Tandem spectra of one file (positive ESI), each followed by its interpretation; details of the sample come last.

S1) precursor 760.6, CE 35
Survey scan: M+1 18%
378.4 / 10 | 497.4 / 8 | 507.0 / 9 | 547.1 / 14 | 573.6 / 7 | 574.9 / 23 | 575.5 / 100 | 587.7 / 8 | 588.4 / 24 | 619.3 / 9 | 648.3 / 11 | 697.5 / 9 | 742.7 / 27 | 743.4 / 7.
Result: Tentative composition C42H81NO8P+. RT = 36.5 min

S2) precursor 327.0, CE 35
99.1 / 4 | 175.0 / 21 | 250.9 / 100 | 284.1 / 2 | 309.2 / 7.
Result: Reads as inorganic or metal-containing ion. This scan alone may not settle the call. (p = 0.78). RT = 36.5 min

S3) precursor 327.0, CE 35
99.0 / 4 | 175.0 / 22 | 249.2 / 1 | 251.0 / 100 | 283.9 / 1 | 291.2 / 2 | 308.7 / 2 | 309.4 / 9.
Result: Reads as inorganic or metal-containing ion. This scan alone may not settle the call. (p = 0.78). RT = 36.5 min

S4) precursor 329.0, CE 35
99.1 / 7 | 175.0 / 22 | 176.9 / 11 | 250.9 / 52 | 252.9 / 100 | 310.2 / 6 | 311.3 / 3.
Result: Reads as inorganic or metal-containing ion. (p = 0.65). RT = 36.5 min

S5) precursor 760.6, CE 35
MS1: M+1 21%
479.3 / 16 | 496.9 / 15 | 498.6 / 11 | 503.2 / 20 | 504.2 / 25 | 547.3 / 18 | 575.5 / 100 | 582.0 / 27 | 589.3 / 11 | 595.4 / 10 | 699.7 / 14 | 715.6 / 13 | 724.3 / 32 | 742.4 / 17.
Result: Tentative composition C42H81NO8P+. What was isolated is the M+2 isotope of that ion. RT = 36.5 min

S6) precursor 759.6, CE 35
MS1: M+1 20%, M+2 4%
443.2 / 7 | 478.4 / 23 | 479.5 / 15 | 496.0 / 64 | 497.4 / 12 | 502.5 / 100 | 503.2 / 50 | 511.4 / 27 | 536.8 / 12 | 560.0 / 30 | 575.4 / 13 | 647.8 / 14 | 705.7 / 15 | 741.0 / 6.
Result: Tentative composition C42H81NO8P+. What was isolated is the M+1 isotope of that ion. RT = 36.5 min

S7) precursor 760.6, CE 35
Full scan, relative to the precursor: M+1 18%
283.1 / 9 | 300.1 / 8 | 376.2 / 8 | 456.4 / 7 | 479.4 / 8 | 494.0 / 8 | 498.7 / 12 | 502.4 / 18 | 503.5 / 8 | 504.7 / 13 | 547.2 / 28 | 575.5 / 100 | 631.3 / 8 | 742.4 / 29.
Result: Tentative composition C42H81NO8P+. What was isolated is the M+2 isotope of that ion. RT = 36.6 min

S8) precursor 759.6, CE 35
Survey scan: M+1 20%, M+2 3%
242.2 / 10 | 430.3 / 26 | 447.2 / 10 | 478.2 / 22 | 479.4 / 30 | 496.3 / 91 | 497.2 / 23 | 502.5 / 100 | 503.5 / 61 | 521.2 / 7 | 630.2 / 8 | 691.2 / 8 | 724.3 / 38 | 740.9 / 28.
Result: Tentative composition C42H81NO8P+. What was isolated is the M+1 isotope of that ion. RT = 36.6 min

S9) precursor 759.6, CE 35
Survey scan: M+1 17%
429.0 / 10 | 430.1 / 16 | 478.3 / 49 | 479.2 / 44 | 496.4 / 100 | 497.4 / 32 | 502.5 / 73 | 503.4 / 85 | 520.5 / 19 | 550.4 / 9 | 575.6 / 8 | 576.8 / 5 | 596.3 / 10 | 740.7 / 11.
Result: Tentative composition C42H81NO8P+. RT = 36.6 min

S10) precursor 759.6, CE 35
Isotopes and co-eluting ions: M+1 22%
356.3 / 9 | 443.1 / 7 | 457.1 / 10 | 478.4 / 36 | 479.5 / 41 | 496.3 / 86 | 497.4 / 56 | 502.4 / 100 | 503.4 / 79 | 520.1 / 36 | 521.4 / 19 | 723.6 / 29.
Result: Tentative composition C42H81NO8P+. RT = 36.6 min

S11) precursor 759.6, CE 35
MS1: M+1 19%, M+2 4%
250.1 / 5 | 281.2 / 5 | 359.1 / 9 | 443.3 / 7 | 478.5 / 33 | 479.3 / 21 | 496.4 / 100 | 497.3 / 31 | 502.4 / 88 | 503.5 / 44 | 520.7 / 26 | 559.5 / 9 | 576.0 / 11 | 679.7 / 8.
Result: Tentative composition C42H81NO8P+. What was isolated is the M+1 isotope of that ion. RT = 36.7 min

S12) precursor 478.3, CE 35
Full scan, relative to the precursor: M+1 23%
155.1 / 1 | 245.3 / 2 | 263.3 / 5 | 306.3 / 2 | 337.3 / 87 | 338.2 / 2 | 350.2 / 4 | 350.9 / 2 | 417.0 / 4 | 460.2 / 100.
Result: Tentative composition C23H45NO7P+. This scan alone may not settle the call. RT = 37.7 min

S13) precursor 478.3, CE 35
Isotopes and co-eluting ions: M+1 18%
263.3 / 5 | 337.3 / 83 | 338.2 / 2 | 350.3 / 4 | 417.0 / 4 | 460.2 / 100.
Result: Tentative composition C23H45NO7P+. RT = 37.8 min

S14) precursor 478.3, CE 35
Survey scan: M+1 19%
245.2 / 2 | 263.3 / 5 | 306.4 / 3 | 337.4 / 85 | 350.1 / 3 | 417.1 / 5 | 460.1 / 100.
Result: Tentative composition C23H45NO7P+. This scan alone may not settle the call. RT = 37.8 min

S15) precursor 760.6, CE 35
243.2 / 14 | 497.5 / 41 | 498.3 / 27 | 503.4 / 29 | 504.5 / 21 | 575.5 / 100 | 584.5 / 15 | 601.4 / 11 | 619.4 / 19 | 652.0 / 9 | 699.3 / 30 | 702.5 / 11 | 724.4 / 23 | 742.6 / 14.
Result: Tentative composition C42H83NO8P+. This scan alone may not settle the call. RT = 37.8 min

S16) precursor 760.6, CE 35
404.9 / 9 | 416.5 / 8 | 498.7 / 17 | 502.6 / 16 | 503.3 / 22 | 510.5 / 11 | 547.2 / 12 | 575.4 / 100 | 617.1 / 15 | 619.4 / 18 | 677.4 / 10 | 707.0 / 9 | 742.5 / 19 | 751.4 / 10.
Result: Tentative composition C42H83NO8P+. This scan alone may not settle the call. (p = 0.79). RT = 37.8 min

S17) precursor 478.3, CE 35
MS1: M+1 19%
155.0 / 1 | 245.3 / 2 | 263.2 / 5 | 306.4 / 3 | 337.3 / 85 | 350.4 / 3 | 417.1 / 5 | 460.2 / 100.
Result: Tentative composition C23H45NO7P+. This scan alone may not settle the call. RT = 37.8 min

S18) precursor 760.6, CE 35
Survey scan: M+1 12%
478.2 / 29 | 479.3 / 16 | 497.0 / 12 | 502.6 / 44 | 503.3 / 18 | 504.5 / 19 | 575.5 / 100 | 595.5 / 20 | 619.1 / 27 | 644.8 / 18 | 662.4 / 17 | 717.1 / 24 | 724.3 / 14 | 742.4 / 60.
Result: Tentative composition C42H83NO8P+. This scan alone may not settle the call. RT = 37.9 min

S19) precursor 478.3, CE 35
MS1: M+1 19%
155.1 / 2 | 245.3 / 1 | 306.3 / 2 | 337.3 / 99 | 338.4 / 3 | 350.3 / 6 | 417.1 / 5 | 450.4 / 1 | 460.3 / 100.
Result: Tentative composition C23H45NO7P+. RT = 37.9 min

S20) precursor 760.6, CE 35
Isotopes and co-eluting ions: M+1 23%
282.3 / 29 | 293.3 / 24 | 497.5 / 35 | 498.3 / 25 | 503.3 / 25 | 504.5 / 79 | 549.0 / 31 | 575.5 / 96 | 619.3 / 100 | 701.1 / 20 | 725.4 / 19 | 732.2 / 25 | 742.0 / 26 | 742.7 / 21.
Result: Tentative composition C42H83NO8P+. This scan alone may not settle the call. RT = 37.9 min

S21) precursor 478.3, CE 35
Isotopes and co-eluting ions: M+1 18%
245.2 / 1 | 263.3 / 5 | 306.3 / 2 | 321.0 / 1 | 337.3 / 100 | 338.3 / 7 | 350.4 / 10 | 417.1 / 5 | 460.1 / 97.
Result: Tentatively the lipid LPE 18:2 (C23H44NO7P, [M+H]+). This scan alone may not settle the call. (p = 0.67). RT = 37.9 min

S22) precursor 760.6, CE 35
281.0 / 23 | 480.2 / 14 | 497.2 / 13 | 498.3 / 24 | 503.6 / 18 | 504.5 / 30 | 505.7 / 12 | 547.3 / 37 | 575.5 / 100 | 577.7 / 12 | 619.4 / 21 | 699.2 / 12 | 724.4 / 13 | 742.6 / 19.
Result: Tentative composition C42H83NO8P+. This scan alone may not settle the call. RT = 37.9 min

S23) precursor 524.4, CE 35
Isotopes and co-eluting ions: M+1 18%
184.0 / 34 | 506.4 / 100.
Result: Tentative composition C26H55NO7P+. This scan alone may not settle the call. RT = 38.7 min

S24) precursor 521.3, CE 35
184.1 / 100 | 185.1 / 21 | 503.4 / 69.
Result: Tentative composition C26H51NO7P+. What was isolated is the M+1 isotope of that ion. RT = 38.7 min

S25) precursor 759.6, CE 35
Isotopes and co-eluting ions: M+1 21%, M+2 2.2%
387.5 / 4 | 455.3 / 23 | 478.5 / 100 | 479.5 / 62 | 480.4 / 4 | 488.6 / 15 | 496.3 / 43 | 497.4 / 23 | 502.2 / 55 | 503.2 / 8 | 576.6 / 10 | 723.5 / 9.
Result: Tentative composition C42H81NO8P+. What was isolated is the M+1 isotope of that ion. (p = 0.68). RT = 38.8 min

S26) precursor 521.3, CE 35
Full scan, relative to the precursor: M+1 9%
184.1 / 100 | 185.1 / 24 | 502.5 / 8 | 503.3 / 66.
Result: Tentatively the lipid LPC 18:2 (C26H50NO7P, [M+H]+). What was isolated is the M+1 isotope of that ion. (p = 0.62). RT = 38.8 min

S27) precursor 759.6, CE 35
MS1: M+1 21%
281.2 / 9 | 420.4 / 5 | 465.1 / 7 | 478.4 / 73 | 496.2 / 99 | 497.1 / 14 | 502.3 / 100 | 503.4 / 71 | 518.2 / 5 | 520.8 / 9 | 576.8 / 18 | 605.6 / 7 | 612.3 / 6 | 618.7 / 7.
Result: Tentative composition C42H81NO8P+. What was isolated is the M+1 isotope of that ion. RT = 38.8 min

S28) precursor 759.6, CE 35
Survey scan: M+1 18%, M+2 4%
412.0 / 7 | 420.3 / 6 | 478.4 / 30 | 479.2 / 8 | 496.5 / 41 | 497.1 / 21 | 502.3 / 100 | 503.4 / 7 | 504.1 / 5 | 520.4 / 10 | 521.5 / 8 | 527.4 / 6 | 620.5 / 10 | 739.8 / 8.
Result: Tentative composition C42H81NO8P+. What was isolated is the M+1 isotope of that ion. (p = 0.61). RT = 38.8 min

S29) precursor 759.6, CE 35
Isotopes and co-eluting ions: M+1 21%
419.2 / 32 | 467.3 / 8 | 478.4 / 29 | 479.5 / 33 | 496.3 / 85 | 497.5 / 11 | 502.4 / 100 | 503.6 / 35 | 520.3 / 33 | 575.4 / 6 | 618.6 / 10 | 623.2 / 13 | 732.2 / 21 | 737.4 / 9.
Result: Tentative composition C42H81NO8P+. What was isolated is the M+1 isotope of that ion. RT = 38.9 min

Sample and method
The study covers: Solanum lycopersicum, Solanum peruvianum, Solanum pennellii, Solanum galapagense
Instrument: LTQ-FT (Thermo Fisher Scientific)
Sample metadata: cultivar: LA3858; tissue: fruit; organism: Solanum peruvianum
Title: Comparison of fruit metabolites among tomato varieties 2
